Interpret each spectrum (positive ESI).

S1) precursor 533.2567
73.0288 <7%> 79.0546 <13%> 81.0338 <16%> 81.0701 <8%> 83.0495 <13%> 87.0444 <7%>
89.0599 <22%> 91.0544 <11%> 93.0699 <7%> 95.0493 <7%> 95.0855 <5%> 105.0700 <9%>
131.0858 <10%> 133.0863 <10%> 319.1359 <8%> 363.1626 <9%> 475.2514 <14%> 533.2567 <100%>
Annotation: Small ions: 131.0858 C10H11+, 105.0700 C8H9+, 95.0855 C7H11+, 95.0493 C6H7O+, 93.0699 C7H9+, 91.0544 C7H7+, 89.0599 C4H9O2+, 87.0444 C4H7O2+, 83.0495 C5H7O+, 81.0701 C6H9+, 81.0338 C5H5O+, 79.0546 C6H7+, 73.0288 C3H5O2+. Candidate ion formulas, none certain: C23H42NaO12+ (100% of fragment height); C29H41O7S+ (100% of fragment height). RT 242 s.

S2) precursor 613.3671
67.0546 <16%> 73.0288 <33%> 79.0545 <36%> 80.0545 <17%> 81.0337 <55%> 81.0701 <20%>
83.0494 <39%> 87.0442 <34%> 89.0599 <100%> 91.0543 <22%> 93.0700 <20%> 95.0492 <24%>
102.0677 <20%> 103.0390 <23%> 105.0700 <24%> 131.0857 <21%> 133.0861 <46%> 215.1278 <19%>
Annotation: Small ions: 131.0857 C10H11+, 105.0700 C8H9+, 103.0390 C4H7O3+, 95.0492 C6H7O+, 93.0700 C7H9+, 91.0543 C7H7+, 89.0599 C4H9O2+, 87.0442 C4H7O2+, 83.0494 C5H7O+, 81.0701 C6H9+, 81.0337 C5H5O+, 79.0545 C6H7+, 73.0288 C3H5O2+, 67.0546 C5H7+. RT 244 s.

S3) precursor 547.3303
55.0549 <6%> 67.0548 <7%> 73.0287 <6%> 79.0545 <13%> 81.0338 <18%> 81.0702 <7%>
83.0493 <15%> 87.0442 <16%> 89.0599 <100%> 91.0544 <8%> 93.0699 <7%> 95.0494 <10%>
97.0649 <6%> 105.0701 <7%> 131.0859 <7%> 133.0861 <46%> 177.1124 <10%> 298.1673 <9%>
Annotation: [M+H]+ of C24H50O13; best candidate, uncertain: dodecaethylene glycol, OCCOCCOCCOCCOCCOCCOCCOCCOCCOCCOCCOCCO. Estimated probability 0.60. RT 245 s.
Annotated peaks: 55.0549 C4H7+ | 67.0548 C5H7+ | 73.0287 C3H5O2+ | 79.0545 C6H7+ | 81.0338 C5H5O+ | 81.0702 C6H9+ | 83.0493 C5H7O+ | 87.0442 C4H7O2+ | 89.0599 C4H9O2+ | 91.0544 C7H7+ | 93.0699 C7H9+ | 95.0494 C6H7O+ | 97.0649 C6H9O+ | 105.0701 C8H9+ | 131.0859 C10H11+
Ranked candidates for C24H50O13 [M+H]+: dodecaethylene glycol, OCCOCCOCCOCCOCCOCCOCCOCCOCCOCCOCCOCCO, p=0.60 | something else, p=0.40

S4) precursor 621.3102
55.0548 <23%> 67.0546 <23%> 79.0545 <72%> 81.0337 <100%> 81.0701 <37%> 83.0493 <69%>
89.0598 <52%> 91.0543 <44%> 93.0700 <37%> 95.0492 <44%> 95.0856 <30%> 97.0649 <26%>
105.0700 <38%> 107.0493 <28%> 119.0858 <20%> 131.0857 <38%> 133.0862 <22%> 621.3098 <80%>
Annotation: Small ions: 131.0857 C10H11+, 119.0858 C9H11+, 107.0493 C7H7O+, 105.0700 C8H9+, 97.0649 C6H9O+, 95.0856 C7H11+, 95.0492 C6H7O+, 93.0700 C7H9+, 91.0543 C7H7+, 89.0598 C4H9O2+, 83.0493 C5H7O+, 81.0701 C6H9+, 81.0337 C5H5O+, 79.0545 C6H7+, 67.0546 C5H7+, 55.0548 C4H7+. Candidate ion formulas, none certain: C29H49O14+ (100% of fragment height). RT 246 s.

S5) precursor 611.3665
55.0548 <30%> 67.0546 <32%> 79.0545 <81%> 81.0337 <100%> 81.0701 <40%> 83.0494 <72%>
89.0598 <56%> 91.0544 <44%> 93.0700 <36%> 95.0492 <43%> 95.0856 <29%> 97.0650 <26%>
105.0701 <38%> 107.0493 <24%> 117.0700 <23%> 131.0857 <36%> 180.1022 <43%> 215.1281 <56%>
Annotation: Small ions: 131.0857 C10H11+, 117.0700 C9H9+, 107.0493 C7H7O+, 105.0701 C8H9+, 97.0650 C6H9O+, 95.0856 C7H11+, 95.0492 C6H7O+, 93.0700 C7H9+, 91.0544 C7H7+, 89.0598 C4H9O2+, 83.0494 C5H7O+, 81.0701 C6H9+, 81.0337 C5H5O+, 79.0545 C6H7+, 67.0546 C5H7+, 55.0548 C4H7+. RT 247 s.

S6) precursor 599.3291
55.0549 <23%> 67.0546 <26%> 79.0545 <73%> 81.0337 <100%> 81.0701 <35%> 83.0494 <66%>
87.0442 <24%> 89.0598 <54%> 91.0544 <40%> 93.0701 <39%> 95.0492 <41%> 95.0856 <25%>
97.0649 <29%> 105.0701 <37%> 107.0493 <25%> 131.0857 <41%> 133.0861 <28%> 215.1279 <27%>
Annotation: Small ions: 131.0857 C10H11+, 107.0493 C7H7O+, 105.0701 C8H9+, 97.0649 C6H9O+, 95.0856 C7H11+, 95.0492 C6H7O+, 93.0701 C7H9+, 91.0544 C7H7+, 89.0598 C4H9O2+, 87.0442 C4H7O2+, 83.0494 C5H7O+, 81.0701 C6H9+, 81.0337 C5H5O+, 79.0545 C6H7+, 67.0546 C5H7+, 55.0549 C4H7+. Candidate ion formulas, none certain: C27H51O14+ (100% of fragment height). RT 248 s.

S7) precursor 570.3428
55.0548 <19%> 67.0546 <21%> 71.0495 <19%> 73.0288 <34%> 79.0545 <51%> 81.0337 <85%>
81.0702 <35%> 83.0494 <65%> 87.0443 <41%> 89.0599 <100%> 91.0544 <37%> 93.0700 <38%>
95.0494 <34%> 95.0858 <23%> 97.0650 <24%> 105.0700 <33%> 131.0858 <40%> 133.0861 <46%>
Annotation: Candidate ion formulas, none certain: C33H48NO7+ (100% of fragment height). Assuming C33H48NO7+: assigned ions: 131.0858 C10H11+, 105.0700 C8H9+, 97.0650 C6H9O+, 95.0858 C7H11+, 95.0494 C6H7O+, 93.0700 C7H9+, 91.0544 C7H7+, 87.0443 C4H7O2+, 83.0494 C5H7O+, 81.0702 C6H9+, 81.0337 C5H5O+, 79.0545 C6H7+, 73.0288 C3H5O2+, 71.0495 C4H7O+, 67.0546 C5H7+, 55.0548 C4H7+. RT 248 s.

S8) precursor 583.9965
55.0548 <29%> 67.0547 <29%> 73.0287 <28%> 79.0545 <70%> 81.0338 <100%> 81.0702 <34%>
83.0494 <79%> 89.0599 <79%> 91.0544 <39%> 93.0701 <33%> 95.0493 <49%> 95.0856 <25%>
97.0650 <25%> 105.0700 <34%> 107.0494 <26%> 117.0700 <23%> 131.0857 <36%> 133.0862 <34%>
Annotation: Small ions: 131.0857 C10H11+, 117.0700 C9H9+, 107.0494 C7H7O+, 105.0700 C8H9+, 97.0650 C6H9O+, 95.0856 C7H11+, 95.0493 C6H7O+, 93.0701 C7H9+, 91.0544 C7H7+, 89.0599 C4H9O2+, 83.0494 C5H7O+, 81.0702 C6H9+, 81.0338 C5H5O+, 79.0545 C6H7+, 73.0287 C3H5O2+, 67.0547 C5H7+, 55.0548 C4H7+. RT 248 s.

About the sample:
Species: Homo sapiens
Mass spectrometer: Q Exactive
Run details: extract: 100% water; swab type: S1; method: C18 RP-UHPLC Q Exactive positive; material: feces
Title: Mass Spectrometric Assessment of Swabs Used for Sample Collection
